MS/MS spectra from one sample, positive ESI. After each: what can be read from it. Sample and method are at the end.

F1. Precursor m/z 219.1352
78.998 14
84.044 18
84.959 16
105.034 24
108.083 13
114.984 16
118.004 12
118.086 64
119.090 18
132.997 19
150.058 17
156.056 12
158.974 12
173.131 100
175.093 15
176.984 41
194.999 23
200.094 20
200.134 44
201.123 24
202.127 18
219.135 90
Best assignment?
Tentative composition C9H19N2O4+. It comes off at 0.6 min.

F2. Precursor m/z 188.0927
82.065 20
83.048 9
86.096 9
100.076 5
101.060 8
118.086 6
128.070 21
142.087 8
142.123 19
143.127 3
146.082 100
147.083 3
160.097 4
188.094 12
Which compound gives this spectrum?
C8H14NO4+; most likely C8H13NO4 as [M+H]+. No structure assigned. A better scan would help confirm this. Estimated probability 0.86. It comes off at 0.6 min.
Annotated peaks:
m/z 82.065 C5H8N+ loss of C3H6O4
m/z 86.096 C5H12N+ loss of C3H2O4
m/z 100.076 C5H10NO+ loss of C3H4O3
m/z 101.060 C5H9O2+ loss of C3H5NO2
m/z 118.086 C5H12NO2+ loss of C3H2O2
m/z 142.087 C7H12NO2+ loss of CH2O2
m/z 146.082 C6H12NO3+ loss of C2H2O
m/z 188.094 C8H14NO4+ precursor

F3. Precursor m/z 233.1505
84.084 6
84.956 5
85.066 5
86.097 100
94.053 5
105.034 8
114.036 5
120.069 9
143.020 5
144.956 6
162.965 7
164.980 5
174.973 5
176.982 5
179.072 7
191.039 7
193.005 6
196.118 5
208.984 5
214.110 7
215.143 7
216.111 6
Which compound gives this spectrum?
C10H21N2O4+; most likely C10H20N2O4 as [M+H]+. No structure assigned. Estimated probability 0.75. It comes off at 0.6 min.
Annotated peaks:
m/z 86.097 C5H12N+ loss of C5H9NO4
m/z 105.034 C7H5O+ loss of C3H16N2O3

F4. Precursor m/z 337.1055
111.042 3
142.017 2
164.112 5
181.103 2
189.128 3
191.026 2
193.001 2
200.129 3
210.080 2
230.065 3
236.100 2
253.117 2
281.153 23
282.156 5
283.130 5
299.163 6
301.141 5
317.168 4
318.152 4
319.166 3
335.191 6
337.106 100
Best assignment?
Ion formula C18H18NaO5+; adduct and structure open. Another ion of the same compound would help confirm this. It comes off at 0.7 min.

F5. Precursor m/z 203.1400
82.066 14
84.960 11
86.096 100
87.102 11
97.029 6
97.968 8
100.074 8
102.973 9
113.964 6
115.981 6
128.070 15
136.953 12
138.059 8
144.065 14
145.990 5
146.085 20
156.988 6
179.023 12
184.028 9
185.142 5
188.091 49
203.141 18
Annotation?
Tentative composition C9H19N2O3+. It comes off at 0.7 min.

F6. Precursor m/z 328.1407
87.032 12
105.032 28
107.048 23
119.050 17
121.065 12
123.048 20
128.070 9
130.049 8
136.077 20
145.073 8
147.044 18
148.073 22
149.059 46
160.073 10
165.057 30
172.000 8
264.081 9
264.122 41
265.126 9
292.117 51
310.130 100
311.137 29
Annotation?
C15H22NO7+; most likely C15H21NO7 as [M+H]+. No structure assigned. A better scan would help confirm this. Estimated probability 0.78. It comes off at 0.7 min.
Annotated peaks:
m/z 119.050 C8H7O+
m/z 121.065 C8H9O+
m/z 147.044 C9H7O2+ loss of C6H15NO5
m/z 165.057 C12H7N+•
m/z 292.117 C15H18NO5+ loss of 2 H2O
m/z 310.130 C15H20NO6+ loss of H2O
m/z 311.137 C15H21NO6+•

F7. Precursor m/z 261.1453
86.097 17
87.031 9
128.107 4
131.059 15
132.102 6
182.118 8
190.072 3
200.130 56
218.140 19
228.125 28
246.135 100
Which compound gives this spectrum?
C11H21N2O5+; most likely C11H20N2O5 as [M+H]+. No structure assigned. It comes off at 0.8 min.

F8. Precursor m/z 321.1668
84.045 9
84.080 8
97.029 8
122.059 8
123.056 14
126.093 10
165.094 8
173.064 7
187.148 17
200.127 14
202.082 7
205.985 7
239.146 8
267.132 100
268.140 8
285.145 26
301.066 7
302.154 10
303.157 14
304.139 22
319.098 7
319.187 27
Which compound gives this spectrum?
Tentative composition C13H25N2O7+. Estimated probability 0.52. It comes off at 0.9 min.
Annotated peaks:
m/z 84.045 C4H6NO+
m/z 84.080 C5H10N+
m/z 97.029 C5H5O2+
m/z 122.059 C7H8NO+ loss of C6H17NO6
m/z 123.056 C6H7N2O+ loss of C7H18O6
m/z 268.140 C10H22NO7+ loss of C3H3N
m/z 285.145 C13H21N2O5+ loss of 2 H2O
m/z 303.157 C13H23N2O6+ loss of H2O
m/z 304.139 C13H22NO7+ loss of NH3

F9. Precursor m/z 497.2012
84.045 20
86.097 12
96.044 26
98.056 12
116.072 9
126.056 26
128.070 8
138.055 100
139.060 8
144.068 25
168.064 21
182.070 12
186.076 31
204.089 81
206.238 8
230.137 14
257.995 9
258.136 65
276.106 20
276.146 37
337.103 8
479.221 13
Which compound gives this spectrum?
Tentative composition C19H33N2O13+. Estimated probability 0.59. It comes off at 1.0 min.
Annotated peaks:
m/z 84.045 C4H6NO+
m/z 86.097 C5H12N+
m/z 116.072 C5H10NO2+
m/z 126.056 C6H8NO2+
m/z 128.070 C6H10NO2+
m/z 138.055 C7H8NO2+
m/z 144.068 C9H8N2+•
m/z 182.070 C8H10N2O3+•
m/z 186.076 C8H12NO4+
m/z 204.089 C11H12N2O2+•
m/z 258.136 C15H18N2O2+•
m/z 276.146 C12H22NO6+
Structure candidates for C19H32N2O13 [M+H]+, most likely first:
0.30 (NAG)(NAM)-None, CC(=O)NC1C(OC2C(CO)OC(O)C(NC(C)=O)C2OC(C)C(=O)O)OC(CO)C(O)C1O
0.17 beta-MurNAc-(1->4)-GlcpNAc, CC(=O)NC1C(O)OC(CO)C(OC2OC(CO)C(O)C(OC(C)C(=O)O)C2NC(C)=O)C1O
0.53 something else

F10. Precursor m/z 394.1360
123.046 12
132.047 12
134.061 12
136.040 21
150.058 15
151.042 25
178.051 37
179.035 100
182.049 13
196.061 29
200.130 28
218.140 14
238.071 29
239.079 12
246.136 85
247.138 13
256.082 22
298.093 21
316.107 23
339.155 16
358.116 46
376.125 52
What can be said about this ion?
Tentatively CC(=O)NC1C(O)CC(O)(C(=O)O)OC1C(OC(C)=O)C(O)COC(C)=O or a related isomer (C15H23NO11, [M+H]+). A better scan would help confirm this. Estimated probability 0.51. It comes off at 1.2 min.
Annotated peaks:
m/z 134.061 C8H8NO+
m/z 136.040 C7H6NO2+
m/z 178.051 C9H8NO3+
m/z 179.035 C9H7O4+
m/z 196.061 C9H10NO4+ loss of C6H14O7
m/z 218.140 C10H20NO4+ loss of C5H4O7
m/z 239.079 C11H13NO5+•
m/z 256.082 C11H14NO6+ loss of C4H10O5
m/z 298.093 C13H16NO7+ loss of C2H8O4
m/z 376.125 C15H22NO10+ loss of H2O
Structure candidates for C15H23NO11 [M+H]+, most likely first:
0.33 CC(=O)NC1C(O)CC(O)(C(=O)O)OC1C(OC(C)=O)C(O)COC(C)=O
0.13 CC(=O)NC1C(O)CC(O)(C(=O)O)OC1C(O)C(COC(C)=O)OC(C)=O
0.05 CC(=O)NC(C(O)CC(=O)C(=O)O)C(O)C(OC(C)=O)C(O)COC(C)=O
0.03 CC(=O)NC(C(O)CC(=O)C(=O)O)C(O)C(O)C(COC(C)=O)OC(C)=O
0.46 something else

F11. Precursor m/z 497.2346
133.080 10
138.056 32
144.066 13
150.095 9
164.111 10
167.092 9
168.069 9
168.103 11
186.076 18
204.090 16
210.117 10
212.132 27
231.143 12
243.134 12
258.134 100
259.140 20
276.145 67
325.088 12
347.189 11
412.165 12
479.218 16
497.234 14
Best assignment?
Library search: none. No formula scored well. By mass alone: 168.103 C9H14NO2+, 144.066 C6H10NO3+. It comes off at 1.2 min.

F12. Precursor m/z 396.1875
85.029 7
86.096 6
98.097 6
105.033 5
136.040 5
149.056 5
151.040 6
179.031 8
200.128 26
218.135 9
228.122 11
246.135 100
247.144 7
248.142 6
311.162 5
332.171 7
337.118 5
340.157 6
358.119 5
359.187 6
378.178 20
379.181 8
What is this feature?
C16H30NO10+; most likely C16H29NO10 as [M+H]+. No structure assigned. A better scan would help confirm this. Estimated probability 0.75. It comes off at 1.3 min.
Annotated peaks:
m/z 85.029 C4H5O2+
m/z 98.097 C6H12N+
m/z 105.033 C7H5O+
m/z 136.040 C7H6NO2+
m/z 151.040 C8H7O3+
m/z 200.128 C10H18NO3+ loss of C6H12O7
m/z 246.135 C11H20NO5+ loss of C5H10O5
m/z 332.171 C15H26NO7+ loss of CH2O2 + H2O
m/z 378.178 C16H28NO9+ loss of H2O

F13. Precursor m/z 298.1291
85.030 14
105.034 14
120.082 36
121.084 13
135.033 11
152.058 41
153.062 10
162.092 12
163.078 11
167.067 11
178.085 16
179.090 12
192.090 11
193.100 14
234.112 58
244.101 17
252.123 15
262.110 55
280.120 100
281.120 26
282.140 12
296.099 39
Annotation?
Ion formula C14H20NO6+; adduct and structure open. A better scan would help confirm this. It comes off at 1.4 min.

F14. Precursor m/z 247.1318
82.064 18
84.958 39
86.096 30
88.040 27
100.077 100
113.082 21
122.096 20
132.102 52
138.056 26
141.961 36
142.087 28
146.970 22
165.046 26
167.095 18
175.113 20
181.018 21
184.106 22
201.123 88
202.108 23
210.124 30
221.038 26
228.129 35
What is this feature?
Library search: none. No formula scored well. By mass alone: 113.082 C4H9N4+, 86.096 C5H12N+. Commonly read as 86.096 (leucine or isoleucine immonium), though other structures fit. It comes off at 1.5 min.

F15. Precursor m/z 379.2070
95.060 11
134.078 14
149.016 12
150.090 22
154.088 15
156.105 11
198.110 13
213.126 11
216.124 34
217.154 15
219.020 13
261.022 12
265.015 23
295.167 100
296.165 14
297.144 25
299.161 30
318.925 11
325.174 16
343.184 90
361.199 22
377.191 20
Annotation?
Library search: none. No formula scored well. Neutral losses: 2 H2O to 343.184, C6H10O5 to 217.154. It comes off at 1.7 min.

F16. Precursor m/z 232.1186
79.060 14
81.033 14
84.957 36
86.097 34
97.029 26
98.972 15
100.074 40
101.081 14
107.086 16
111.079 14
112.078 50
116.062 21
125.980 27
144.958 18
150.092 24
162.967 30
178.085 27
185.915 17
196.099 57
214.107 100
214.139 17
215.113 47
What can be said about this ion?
Tentative composition C10H18NO5+. A better scan would help confirm this. Much of the strong signal is not assigned to this ion. It comes off at 1.8 min.

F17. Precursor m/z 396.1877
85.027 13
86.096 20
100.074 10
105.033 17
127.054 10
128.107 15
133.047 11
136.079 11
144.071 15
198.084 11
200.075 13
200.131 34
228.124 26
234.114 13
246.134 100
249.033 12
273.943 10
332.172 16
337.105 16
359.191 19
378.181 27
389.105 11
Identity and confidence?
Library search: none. No formula scored well. Neutral losses: CH2O2 + H2O to 332.172. By mass alone: 127.054 C10H7+. It comes off at 1.8 min.

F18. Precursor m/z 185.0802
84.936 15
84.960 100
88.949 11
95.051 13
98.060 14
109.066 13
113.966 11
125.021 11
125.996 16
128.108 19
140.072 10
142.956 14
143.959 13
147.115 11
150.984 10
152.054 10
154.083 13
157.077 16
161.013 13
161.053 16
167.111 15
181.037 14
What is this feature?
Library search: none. No formula scored well. It comes off at 1.8 min.

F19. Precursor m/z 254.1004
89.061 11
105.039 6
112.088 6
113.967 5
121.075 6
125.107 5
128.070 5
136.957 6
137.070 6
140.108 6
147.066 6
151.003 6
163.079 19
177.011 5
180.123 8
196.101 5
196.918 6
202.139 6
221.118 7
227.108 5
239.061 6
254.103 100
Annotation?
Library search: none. No formula scored well. By mass alone: 140.108 C8H14NO+. It comes off at 1.8 min.

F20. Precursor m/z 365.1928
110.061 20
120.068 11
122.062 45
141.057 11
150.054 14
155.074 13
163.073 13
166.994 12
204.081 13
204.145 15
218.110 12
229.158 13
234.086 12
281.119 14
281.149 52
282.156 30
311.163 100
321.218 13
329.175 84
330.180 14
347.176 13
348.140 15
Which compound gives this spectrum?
Ion formula C15H29N2O8+; adduct and structure open. A better scan would help confirm this. It comes off at 1.9 min.

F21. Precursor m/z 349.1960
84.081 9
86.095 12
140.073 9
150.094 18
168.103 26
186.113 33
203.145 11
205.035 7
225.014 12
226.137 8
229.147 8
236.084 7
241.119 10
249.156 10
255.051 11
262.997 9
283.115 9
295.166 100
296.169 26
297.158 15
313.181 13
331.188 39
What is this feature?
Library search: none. No formula scored well. By mass alone: 84.081 C5H10N+. It comes off at 2.2 min.

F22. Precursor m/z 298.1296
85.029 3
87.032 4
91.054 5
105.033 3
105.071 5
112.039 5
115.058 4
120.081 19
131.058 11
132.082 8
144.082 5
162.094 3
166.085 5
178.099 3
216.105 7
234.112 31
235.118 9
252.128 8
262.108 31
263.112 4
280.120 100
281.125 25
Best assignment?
C14H20NO6+; most likely C14H19NO6 as [M+H]+. No structure assigned. It comes off at 2.3 min.

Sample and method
Source: Homo sapiens
Instrument: maXis
Run details: extract: ethanol extraction; recent antibiotic use: <1 month; material: stool
Dataset: CMI - UVA Fecal Metabolomics 10.11.2018
